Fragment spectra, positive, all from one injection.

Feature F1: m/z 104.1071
56.0498 / 1, 58.0654 / 15 "C3H8N+ (loss of C2H6O)", 59.0732 / 1, 60.0810 / 33 "C3H10N+ (loss of C2H4O)", 61.0109 / 1, 69.0336 / 1, 86.0601 / 1, 86.0965 / 1, 87.0441 / 3, 104.1070 / 100 "C5H14NO+ (precursor)"
Annotation: Tentatively Choline, C[N+](C)(C)CCO or a related isomer (C5H14NO, [M]+). Likely class: Organonitrogen compounds. Elutes at 122 s.
Candidates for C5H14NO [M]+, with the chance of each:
- Choline, C[N+](C)(C)CCO (0.46)
- other (0.54)

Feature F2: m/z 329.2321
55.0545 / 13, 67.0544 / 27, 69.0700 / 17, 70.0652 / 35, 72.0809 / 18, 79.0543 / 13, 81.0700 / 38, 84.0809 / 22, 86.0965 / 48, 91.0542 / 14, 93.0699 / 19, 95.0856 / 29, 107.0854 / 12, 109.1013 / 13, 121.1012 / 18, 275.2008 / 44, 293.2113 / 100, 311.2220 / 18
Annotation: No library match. Formula: undetermined. Precursor loses H2O to 311.2220, 2 H2O to 293.2113, 3 H2O to 275.2008. By mass alone: 121.1012 C9H13+, 109.1013 C8H13+, 107.0854 C8H11+, 95.0856 C7H11+, 93.0699 C7H9+, 91.0542 C7H7+, 86.0965 C5H12N+, 84.0809 C5H10N+, 81.0700 C6H9+, 79.0543 C6H7+, 72.0809 C4H10N+, 70.0652 C4H8N+, 69.0700 C5H9+, 67.0544 C5H7+, 55.0545 C4H7+. Elutes at 154 s.

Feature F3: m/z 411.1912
70.0653 / 9 "C4H8N+", 72.0809 / 8 "C4H10N+", 84.0808 / 4, 86.0965 / 7 "C5H12N+", 89.0386 / 5 "C7H5+", 89.1075 / 3, 91.0543 / 4 "C7H7+ benzyl/tropylium", 117.0335 / 19 "C8H5O+", 119.0492 / 12 "C8H7O+ from *C=Cc1ccc(O)cc1", 145.0285 / 56 "C9H5O2+", 147.0441 / 53 "C9H7O2+ coumaroyl acylium", 149.0597 / 7 "C9H9O2+", 177.0547 / 100 "C10H9O3+ feruloyl acylium", 218.1180 / 5 "C13H16NO2+ from *CCCCNC(=O)C=Cc1ccc(O)cc1", 235.1446 / 31 "C13H19N2O2+ from *NCCCCNC(=O)C=Cc1ccc(O)cc1", 235.1672 / 4, 265.1548 / 26 "C14H21N2O3+", 411.1915 / 10 "C23H27N2O5+ (precursor)"
Annotation: [M+H]+ of C23H26N2O5, probably COc1cc(C=CC(=O)NCCCCNC(=O)C=Cc2ccc(O)cc2)ccc1O. Elutes at 149 s.
Candidates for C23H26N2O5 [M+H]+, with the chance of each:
- COc1cc(C=CC(=O)NCCCCNC(=O)C=Cc2ccc(O)cc2)ccc1O (0.73)
- Coumaroyl feruloylputrescine, COc1cc(C=CC(=O)N(CCCCN)C(=O)C=Cc2ccc(O)cc2)ccc1O (0.04)
- other (0.23)

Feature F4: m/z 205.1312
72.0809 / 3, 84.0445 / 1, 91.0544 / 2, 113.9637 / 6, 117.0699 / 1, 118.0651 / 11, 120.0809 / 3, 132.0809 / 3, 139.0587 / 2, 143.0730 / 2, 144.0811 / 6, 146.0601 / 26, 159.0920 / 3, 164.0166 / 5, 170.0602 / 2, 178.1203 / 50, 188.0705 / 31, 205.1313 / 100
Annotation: Best ion formula, uncertain: C10H18N2NaO+. Elutes at 151 s.

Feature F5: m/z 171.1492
55.0546 / 25 "C4H7+", 69.0700 / 7 "C5H9+", 72.0445 / 90 "C3H6NO+ (loss of C6H13N)", 72.0808 / 18 "C4H10N+ (loss of C5H9NO)", 83.0855 / 25 "C6H11+ (loss of C3H8N2O)", 84.0444 / 100 "C4H6NO+ (loss of C5H13N)", 86.0600 / 4, 86.0964 / 14 "C5H12N+ (loss of C4H7NO)", 89.0709 / 86 "C3H9N2O+ (loss of C6H10)", 97.0648 / 4 "C6H9O+ (loss of C3H10N2)", 98.0965 / 6 "C6H12N+ (loss of C3H7NO)", 107.0855 / 4, 111.0809 / 4, 126.0549 / 4, 126.0913 / 10 "C7H12NO+ (loss of C2H7N)", 130.0499 / 70, 143.1176 / 5 "C7H15N2O+ (loss of C2H4)", 171.1492 / 94 "C9H19N2O+ (precursor)"
Annotation: C9H19N2O+; most likely C9H18N2O as [M+H]+. No structure assigned. Elutes at 150 s.
Candidates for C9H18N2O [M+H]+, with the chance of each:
- 3-Cyclohexyl-1,1-dimethylurea, CN(C)C(=O)NC1CCCCC1 (0.21)
- other (0.79)

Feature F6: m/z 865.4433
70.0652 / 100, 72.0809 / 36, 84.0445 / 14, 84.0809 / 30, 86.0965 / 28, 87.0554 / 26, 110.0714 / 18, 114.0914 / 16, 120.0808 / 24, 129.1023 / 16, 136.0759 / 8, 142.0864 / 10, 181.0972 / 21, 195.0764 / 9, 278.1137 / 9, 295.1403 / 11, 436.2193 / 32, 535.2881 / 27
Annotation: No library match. Formula: undetermined. By mass alone: 142.0864 C7H12NO2+, 136.0759 C8H10NO+, 129.1023 C6H13N2O+, 120.0808 C8H10N+, 114.0914 C6H12NO+, 110.0714 C5H8N3+, 87.0554 C3H7N2O+, 86.0965 C5H12N+, 84.0809 C5H10N+, 84.0445 C4H6NO+, 72.0809 C4H10N+, 70.0652 C4H8N+. Elutes at 154 s.

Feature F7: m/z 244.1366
55.0546 / 29 "C4H7+", 56.0498 / 15 "C3H6N+", 58.9953 / 30 "C2H3S+", 67.0544 / 31 "C5H7+", 73.0107 / 20 "C3H5S+", 79.0543 / 38 "C6H7+", 81.0699 / 44 "C6H9+", 83.0856 / 14 "C6H11+", 86.0059 / 20 "C3H4NS+", 93.0699 / 54 "C7H9+", 95.0856 / 28 "C7H11+", 121.1012 / 44 "C9H13+", 132.0115 / 34 "C4H6NO2S+", 140.1434 / 28 "C9H18N+", 155.0889 / 19 "C9H15S+ (loss of C3H7NO2)", 180.1748 / 16 "C12H22N+ (loss of O2S)", 226.1803 / 78, 244.1367 / 100 "C12H22NO2S+ (precursor)"
Annotation: C12H22NO2S+; most likely C12H21NO2S as [M+H]+. No structure assigned. Elutes at 155 s.
Candidates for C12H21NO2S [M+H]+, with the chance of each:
- CCCCCC=CCC1NC(C(=O)O)CS1 (in silico) (0.18)
- other (0.82)

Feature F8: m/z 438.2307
67.0544 / 19 "C5H7+", 70.0652 / 19 "C4H8N+", 72.0809 / 17 "C4H10N+", 81.0700 / 15 "C6H9+", 86.0964 / 17 "C5H12N+", 91.0543 / 14 "C7H7+", 105.0699 / 12 "C8H9+", 109.1013 / 11 "C8H13+", 129.0700 / 12 "C10H9+", 131.0855 / 13 "C10H11+", 132.0115 / 17 "C4H6NO2S+", 133.0649 / 11 "C9H9O+", 147.0441 / 35 "C9H7O2+", 204.1020 / 16 "C12H14NO2+", 215.1432 / 12 "C15H19O+", 299.2008 / 47 "C20H27O2+", 317.2112 / 100 "C20H29O3+", 438.2347 / 31 "C23H36NO5S+ (precursor)"
Annotation: Best ion formula, uncertain: C23H36NO5S+. A better scan would help confirm this. Elutes at 153 s.

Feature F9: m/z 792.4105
56.0498 / 16 "C3H6N+", 61.0109 / 7 "C2H5S+", 69.0700 / 7 "C5H9+", 70.0652 / 17 "C4H8N+", 72.0808 / 17 "C4H10N+", 84.0808 / 26 "C5H10N+", 86.0964 / 100 "C5H12N+", 87.0553 / 14 "C3H7N2O+", 104.0528 / 25 "C4H10NS+", 129.1022 / 12 "C6H13N2O+", 130.0863 / 9 "C6H12NO2+", 143.1179 / 19 "C7H15N2O+", 147.1127 / 10 "C6H15N2O2+", 158.0999 / 7 "C8H16NS+", 186.1237 / 14 "C8H16N3O2+", 189.0692 / 15, 243.1160 / 7, 792.4099 / 7 "C33H62N9O9S2+ (precursor)"
Annotation: Best ion formula, uncertain: C33H62N9O9S2+. Elutes at 136 s.

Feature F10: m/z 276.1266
56.0498 / 12 "C3H6N+", 58.9953 / 14 "C2H3S+", 67.0544 / 11 "C5H7+", 76.0216 / 8 "C2H6NS+", 86.0059 / 14 "C3H4NS+", 86.9899 / 8 "C3H3OS+", 91.0542 / 8 "C7H7+", 93.0699 / 15 "C7H9+", 97.0107 / 16 "C5H5S+", 109.1012 / 12 "C8H13+", 132.0115 / 15 "C4H6NO2S+", 154.1227 / 15 "C9H16NO+", 172.1333 / 6 "C9H18NO2+", 212.1104 / 20 "C11H18NOS+ (loss of CH2O2 + H2O)", 230.1209 / 13 "C11H20NO2S+ (loss of CH2O2)", 258.1159 / 14 "C12H20NO3S+ (loss of H2O)", 259.0999 / 8 "C12H19O4S+ (loss of NH3)", 276.1264 / 100 "C12H22NO4S+ (precursor)"
Annotation: Tentatively 2-(7-carboxyheptyl)-1,3-thiazolidine-4-carboxylic acid, O=C(O)CCCCCCCC1NC(C(=O)O)CS1 (C12H21NO4S, [M+H]+). Likely class: Carboxylic acids and derivatives. Elutes at 138 s.
Candidates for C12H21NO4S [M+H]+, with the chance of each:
- 2-(7-carboxyheptyl)-1,3-thiazolidine-4-carboxylic acid, O=C(O)CCCCCCCC1NC(C(=O)O)CS1 (0.68)
- other (0.32)

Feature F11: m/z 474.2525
58.9953 / 21 "C2H3S+", 70.0652 / 52 "C4H8N+", 71.0856 / 25 "C5H11+", 72.0809 / 31 "C4H10N+", 84.0444 / 27 "C4H6NO+", 84.0808 / 44 "C5H10N+", 85.0106 / 22 "C4H5S+", 86.0059 / 40 "C3H4NS+", 86.0964 / 54 "C5H12N+", 91.0542 / 22 "C7H7+", 102.0373 / 24 "C4H8NS+", 120.0808 / 30 "C8H10N+", 129.1022 / 21, 131.0163 / 25 "C5H7O2S+", 132.0115 / 100 "C4H6NO2S+", 148.0427 / 89 "C5H10NO2S+", 438.2309 / 29 "C23H36NO5S+ (loss of 2 H2O)", 456.2412 / 22 "C23H38NO6S+ (loss of H2O)"
Annotation: C23H40NO7S+; most likely C23H39NO7S as [M+H]+. No structure assigned. Elutes at 147 s.

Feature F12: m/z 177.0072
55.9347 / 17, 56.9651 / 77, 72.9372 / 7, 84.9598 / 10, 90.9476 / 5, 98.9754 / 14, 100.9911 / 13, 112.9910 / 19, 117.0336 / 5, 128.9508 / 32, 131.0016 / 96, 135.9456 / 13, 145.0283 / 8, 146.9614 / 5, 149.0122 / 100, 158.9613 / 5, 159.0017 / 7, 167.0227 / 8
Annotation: Likely inorganic or metal-containing ion. Elutes at 121 s.

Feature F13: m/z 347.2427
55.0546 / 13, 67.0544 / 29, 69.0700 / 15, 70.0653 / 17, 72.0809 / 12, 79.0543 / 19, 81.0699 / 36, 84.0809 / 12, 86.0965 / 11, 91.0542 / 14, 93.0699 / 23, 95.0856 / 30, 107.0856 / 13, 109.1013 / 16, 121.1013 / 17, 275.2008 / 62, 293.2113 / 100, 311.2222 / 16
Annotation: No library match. Formula: undetermined. Precursor loses 2 H2O to 311.2222, 3 H2O to 293.2113. By mass alone: 121.1013 C9H13+, 109.1013 C8H13+, 107.0856 C8H11+, 95.0856 C7H11+, 93.0699 C7H9+, 91.0542 C7H7+, 86.0965 C5H12N+, 84.0809 C5H10N+, 81.0699 C6H9+, 79.0543 C6H7+, 72.0809 C4H10N+, 70.0653 C4H8N+, 69.0700 C5H9+, 67.0544 C5H7+, 55.0546 C4H7+. Elutes at 154 s.

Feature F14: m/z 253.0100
58.9953 / 5 "C2H3S+", 77.0056 / 2, 120.0807 / 2, 164.0164 / 6 "C8H6NOS+ (loss of C2H3NOS)", 177.0117 / 100 "C8H5N2OS+ (loss of C2H4OS)", 207.9886 / 15 "C9H6NOS2+ (loss of CH3NO)", 225.0151 / 12 "C9H9N2OS2+ (loss of CO)", 235.9835 / 12 "C10H6NO2S2+ (loss of NH3)", 253.0100 / 60 "C10H9N2O2S2+ (precursor)"
Annotation: Tentatively Oc1ccc2nc(C3=NC(O)CS3)sc2c1 (C10H8N2O2S2, [M+H]+). Likely class: Benzothiazoles. Elutes at 143 s.
Candidates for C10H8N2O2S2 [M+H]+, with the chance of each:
- Oc1ccc2nc(C3=NC(O)CS3)sc2c1 (0.63)
- Oc1cccc2sc(C3=NC(O)CS3)nc12 (in silico) (0.03)
- other (0.34)

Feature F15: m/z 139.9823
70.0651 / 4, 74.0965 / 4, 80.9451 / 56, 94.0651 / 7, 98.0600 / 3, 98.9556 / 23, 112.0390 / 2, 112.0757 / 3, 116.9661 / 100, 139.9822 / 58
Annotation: Likely inorganic or metal-containing ion. Elutes at 121 s.

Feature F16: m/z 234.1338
57.0702 / 4 "C4H9+", 59.0494 / 3, 67.0544 / 4, 72.0444 / 7 "C3H6NO+", 85.0648 / 6 "C5H9O+", 87.0441 / 6 "C4H7O2+", 88.0393 / 10 "C3H6NO2+", 95.0492 / 4, 98.0237 / 3, 103.0754 / 3, 104.0706 / 100 "C4H10NO2+", 124.0758 / 7 "C7H10NO+", 130.0499 / 5 "C5H8NO3+", 184.0969 / 7 "C9H14NO3+ (loss of CH6O2)", 198.1124 / 4, 202.1074 / 10 "C9H16NO4+ (loss of CH4O)", 216.1231 / 11 "C10H18NO4+ (loss of H2O)", 234.1334 / 21 "C10H20NO5+ (precursor)"
Annotation: Tentatively Methyl pantothenate, COC(=O)CCNC(=O)C(O)C(C)(C)CO (C10H19NO5, [M+H]+). Likely class: Carboxylic acids and derivatives. Elutes at 132 s.
Candidates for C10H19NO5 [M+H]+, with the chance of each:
- Methyl pantothenate, COC(=O)CCNC(=O)C(O)C(C)(C)CO (0.65)
- other (0.35)

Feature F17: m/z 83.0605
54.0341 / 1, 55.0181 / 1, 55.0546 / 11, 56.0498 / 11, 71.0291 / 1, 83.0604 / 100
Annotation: C4H7N2+; most likely C4H6N2 as [M+H]+. No structure assigned. Elutes at 134 s.

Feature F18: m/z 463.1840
70.0652 / 12 "C4H8N+", 72.0809 / 3 "C4H10N+", 81.0699 / 4 "C6H9+", 84.0808 / 3 "C5H10N+", 86.0964 / 9 "C5H12N+", 93.0699 / 3 "C7H9+", 105.0700 / 4 "C8H9+", 119.0856 / 3 "C9H11+", 126.0219 / 20, 145.1013 / 3 "C11H13+", 159.1169 / 5 "C12H15+", 160.1199 / 4, 161.1325 / 3 "C12H17+", 200.1520 / 3, 208.0635 / 3 "C13H8N2O+•", 320.2457 / 5, 338.2561 / 10, 463.1840 / 100 "C24H28N2NaO6+ (precursor)"
Annotation: Tentatively Diferuloyl putrescine, COc1cc(C=CC(=O)NCCCCNC(=O)C=Cc2ccc(O)c(OC)c2)ccc1O (C24H28N2O6, [M+Na]+). Likely class: Cinnamic acids and derivatives. A better scan would help confirm this. Elutes at 148 s.
Candidates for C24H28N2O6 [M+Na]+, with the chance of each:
- Diferuloyl putrescine, COc1cc(C=CC(=O)NCCCCNC(=O)C=Cc2ccc(O)c(OC)c2)ccc1O (0.62)
- COc1ccc(C=CC(=O)NCCCCNC(=O)C=Cc2ccc(OC)c(O)c2)cc1O (0.04)
- other (0.34)

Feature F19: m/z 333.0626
55.0546 / 3 "C4H7+", 67.0544 / 4 "C5H7+", 70.0652 / 17 "C4H8N+", 72.0808 / 6 "C4H10N+", 74.0602 / 4 "C3H8NO+", 81.0699 / 3 "C6H9+", 84.0808 / 9 "C5H10N+", 85.0284 / 21 "C4H5O2+", 86.0318 / 5, 86.0965 / 8, 91.0542 / 3 "C7H7+", 93.0698 / 3 "C7H9+", 95.0855 / 3 "C7H11+", 105.0702 / 4 "C8H9+", 110.0714 / 6 "C5H8N3+", 120.0811 / 4 "C8H10N+", 315.1945 / 3, 333.0629 / 100 "C12H14N4NaO4S+ (precursor)"
Annotation: Tentatively Sulfadimethoxine, COc1cc(NS(=O)(=O)c2ccc(N)cc2)nc(OC)n1 (C12H14N4O4S, [M+Na]+). Likely class: Benzene and substituted derivatives. This ion alone may not settle the call. Elutes at 150 s.

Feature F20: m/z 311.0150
55.0546 / 6 "C4H7+", 58.9953 / 31 "C2H3S+", 70.0653 / 15, 81.0699 / 7, 84.0809 / 9, 85.0285 / 12 "C4H5O2+", 86.0964 / 8, 86.9898 / 8 "C3H3OS+", 91.0542 / 5 "C7H7+", 120.0809 / 8, 191.9991 / 6, 207.0224 / 29 "C9H7N2O2S+", 223.9836 / 30 "C9H6NO2S2+ (loss of C3H5NO2)", 249.9865 / 31 "C10H6N2O2S2+•", 265.0101 / 55 "C11H9N2O2S2+ (loss of CH2O2)", 275.0965 / 5, 293.2108 / 6, 311.0155 / 100 "C12H11N2O4S2+ (precursor)"
Annotation: C12H11N2O4S2+; most likely C12H10N2O4S2 as [M+H]+. No structure assigned. Likely class: Carboxylic acids and derivatives. A better scan would help confirm this. Elutes at 147 s.

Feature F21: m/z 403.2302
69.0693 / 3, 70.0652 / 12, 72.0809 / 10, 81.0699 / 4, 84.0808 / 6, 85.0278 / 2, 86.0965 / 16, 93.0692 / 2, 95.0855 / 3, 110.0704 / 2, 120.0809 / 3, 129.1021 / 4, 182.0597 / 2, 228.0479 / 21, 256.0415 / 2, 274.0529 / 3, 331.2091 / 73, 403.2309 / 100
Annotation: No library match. Formula: undetermined. By mass alone: 86.0965 C5H12N+, 84.0808 C5H10N+, 81.0699 C6H9+, 72.0809 C4H10N+, 70.0652 C4H8N+. Elutes at 153 s.

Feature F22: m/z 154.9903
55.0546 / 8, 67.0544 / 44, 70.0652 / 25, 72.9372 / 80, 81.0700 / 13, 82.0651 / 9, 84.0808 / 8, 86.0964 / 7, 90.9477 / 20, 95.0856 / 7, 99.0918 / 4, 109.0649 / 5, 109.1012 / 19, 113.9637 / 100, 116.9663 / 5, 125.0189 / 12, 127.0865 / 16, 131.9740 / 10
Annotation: Reads as iron adduct ion (FeC4H7N2O+). Elutes at 123 s.

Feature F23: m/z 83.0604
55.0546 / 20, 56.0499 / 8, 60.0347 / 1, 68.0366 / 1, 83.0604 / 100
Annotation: C4H7N2+; most likely C4H6N2 as [M+H]+. No structure assigned. Elutes at 155 s.

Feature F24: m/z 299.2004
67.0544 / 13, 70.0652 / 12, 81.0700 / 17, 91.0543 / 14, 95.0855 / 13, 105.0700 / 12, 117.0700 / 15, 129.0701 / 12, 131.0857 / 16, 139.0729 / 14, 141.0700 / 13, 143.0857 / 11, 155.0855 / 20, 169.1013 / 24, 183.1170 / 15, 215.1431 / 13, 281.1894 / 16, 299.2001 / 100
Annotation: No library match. Formula: undetermined. Precursor loses H2O to 281.1894. By mass alone: 169.1013 C13H13+, 155.0855 C12H11+, 143.0857 C11H11+, 141.0700 C11H9+, 131.0857 C10H11+, 129.0701 C10H9+, 117.0700 C9H9+, 105.0700 C8H9+, 95.0855 C7H11+, 91.0543 C7H7+, 81.0700 C6H9+, 70.0652 C4H8N+, 67.0544 C5H7+. Elutes at 153 s.

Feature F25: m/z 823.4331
70.0652 / 100 "C4H8N+", 72.0808 / 44 "C4H10N+", 84.0444 / 14 "C4H6NO+", 84.0808 / 22 "C5H10N+", 86.0964 / 24 "C5H12N+", 110.0713 / 13 "C5H8N3+", 120.0808 / 28 "C8H10N+", 129.1022 / 12 "C6H13N2O+", 169.0971 / 5 "C8H13N2O2+", 171.1128 / 9 "C8H15N2O2+", 181.0972 / 29 "C9H13N2O2+", 199.1078 / 8 "C9H15N2O3+", 214.1187 / 10 "C9H16N3O3+", 280.1653 / 10 "C14H22N3O3+", 394.2084 / 12, 493.2766 / 18, 511.2879 / 6 "C23H39N6O7+", 610.3221 / 7
Annotation: C41H59N8O10+; most likely C41H58N8O10 as [M+H]+. No structure assigned. Elutes at 146 s.

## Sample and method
Source: Mus musculus
Instrument: Q Exactive
Material: small intestine tissue
Distance from anus: 15 cm
Setting: ileum
Time: 89 days post infection
Treatment: Trypanosoma cruzi infection
Health: Chagas disease
Method: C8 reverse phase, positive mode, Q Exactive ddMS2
Data set: Mice GIMap Small-Intestine Positive
